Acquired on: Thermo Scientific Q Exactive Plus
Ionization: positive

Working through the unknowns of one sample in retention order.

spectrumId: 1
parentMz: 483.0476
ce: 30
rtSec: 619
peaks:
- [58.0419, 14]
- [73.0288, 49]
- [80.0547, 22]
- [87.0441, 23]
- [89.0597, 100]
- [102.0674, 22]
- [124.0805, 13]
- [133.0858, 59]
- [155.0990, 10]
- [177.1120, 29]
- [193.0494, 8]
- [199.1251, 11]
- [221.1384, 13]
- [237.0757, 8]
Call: By mass alone: 133.0858 C6H13O3+, 89.0597 C4H9O2+, 87.0441 C4H7O2+, 73.0288 C3H5O2+. Often a marker: 133.0858 (polyethylene glycol unit), 89.0597 (polyethylene glycol unit); isomers are possible. No formula scored well. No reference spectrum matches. The spectrum may be mixed.

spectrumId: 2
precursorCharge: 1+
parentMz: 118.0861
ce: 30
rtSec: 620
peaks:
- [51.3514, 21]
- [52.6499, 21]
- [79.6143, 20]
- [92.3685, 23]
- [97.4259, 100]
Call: Best ion formula, uncertain: C5H12NO2+. A better scan would help confirm this. Much of the strong signal is not assigned to this ion.

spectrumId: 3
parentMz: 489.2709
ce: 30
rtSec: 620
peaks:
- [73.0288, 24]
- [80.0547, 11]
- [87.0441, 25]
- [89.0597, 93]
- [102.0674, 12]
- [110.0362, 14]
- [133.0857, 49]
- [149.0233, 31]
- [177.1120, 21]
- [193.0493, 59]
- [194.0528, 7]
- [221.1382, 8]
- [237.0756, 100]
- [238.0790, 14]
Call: Best ion formula, uncertain: C25H37N4O6+. The call may need more than this one scan. Confidence 0.68. The spectrum may be mixed.

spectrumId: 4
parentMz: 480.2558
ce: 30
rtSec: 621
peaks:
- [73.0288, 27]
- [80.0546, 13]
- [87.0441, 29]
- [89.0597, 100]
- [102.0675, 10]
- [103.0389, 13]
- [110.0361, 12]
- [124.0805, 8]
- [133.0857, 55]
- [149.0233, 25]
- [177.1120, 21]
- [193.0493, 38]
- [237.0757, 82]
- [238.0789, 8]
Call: By mass alone: 133.0857 C6H13O3+, 103.0389 C4H7O3+, 89.0597 C4H9O2+, 87.0441 C4H7O2+, 73.0288 C3H5O2+. Often a marker: 133.0857 (polyethylene glycol unit), 89.0597 (polyethylene glycol unit); isomers are possible. Candidate ion formulas, none certain: C18H43NO11P+ 0.40. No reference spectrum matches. The spectrum may be mixed.

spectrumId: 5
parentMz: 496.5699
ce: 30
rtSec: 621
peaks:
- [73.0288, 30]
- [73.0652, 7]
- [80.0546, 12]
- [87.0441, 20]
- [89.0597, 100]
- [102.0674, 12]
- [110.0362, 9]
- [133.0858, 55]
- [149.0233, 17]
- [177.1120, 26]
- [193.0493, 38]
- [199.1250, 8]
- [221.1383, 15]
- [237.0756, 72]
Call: By mass alone: 133.0858 C6H13O3+, 89.0597 C4H9O2+, 87.0441 C4H7O2+, 73.0652 C4H9O+, 73.0288 C3H5O2+. Often a marker: 133.0858 (polyethylene glycol unit), 89.0597 (polyethylene glycol unit); isomers are possible. No formula scored well. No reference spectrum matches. The spectrum may be mixed.

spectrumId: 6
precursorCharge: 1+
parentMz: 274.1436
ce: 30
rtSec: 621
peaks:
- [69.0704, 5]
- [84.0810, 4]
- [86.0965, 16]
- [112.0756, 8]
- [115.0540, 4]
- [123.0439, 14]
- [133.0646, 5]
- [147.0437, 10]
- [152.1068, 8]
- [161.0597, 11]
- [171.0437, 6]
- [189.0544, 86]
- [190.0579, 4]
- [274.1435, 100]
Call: Main product ions: 189.0544 C11H9O3+, 161.0597 C10H9O2+, 152.1068 C9H14NO+, 147.0437 C9H7O2+, 123.0439 C7H7O2+, 86.0965 C5H12N+. [M+H]+ of C16H19NO3; best candidate, uncertain: O=C(C=CC=Cc1ccc(O)c(O)c1)N1CCCCC1. Class: Piperidines. Confidence 0.66.
Candidates for C16H19NO3 [M+H]+, with the chance of each: O=C(C=CC=Cc1ccc(O)c(O)c1)N1CCCCC1, p=66%; something else, p=34%

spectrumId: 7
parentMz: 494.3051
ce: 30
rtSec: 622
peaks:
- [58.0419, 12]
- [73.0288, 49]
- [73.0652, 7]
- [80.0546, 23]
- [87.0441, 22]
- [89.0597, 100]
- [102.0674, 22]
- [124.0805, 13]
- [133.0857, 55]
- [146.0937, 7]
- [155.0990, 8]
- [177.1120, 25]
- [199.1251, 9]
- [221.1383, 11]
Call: By mass alone: 133.0857 C6H13O3+, 89.0597 C4H9O2+, 87.0441 C4H7O2+, 73.0652 C4H9O+, 73.0288 C3H5O2+. Often a marker: 133.0857 (polyethylene glycol unit), 89.0597 (polyethylene glycol unit); isomers are possible. No formula scored well. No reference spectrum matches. The spectrum may be mixed.

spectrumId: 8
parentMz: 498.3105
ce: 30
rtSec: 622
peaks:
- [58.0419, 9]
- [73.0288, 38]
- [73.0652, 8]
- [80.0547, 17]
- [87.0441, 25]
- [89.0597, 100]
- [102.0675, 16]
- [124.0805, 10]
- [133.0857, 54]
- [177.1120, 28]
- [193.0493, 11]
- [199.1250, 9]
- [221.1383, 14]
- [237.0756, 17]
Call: By mass alone: 133.0857 C6H13O3+, 89.0597 C4H9O2+, 87.0441 C4H7O2+, 73.0652 C4H9O+, 73.0288 C3H5O2+. Often a marker: 133.0857 (polyethylene glycol unit), 89.0597 (polyethylene glycol unit); isomers are possible. No formula scored well. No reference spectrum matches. The spectrum may be mixed.
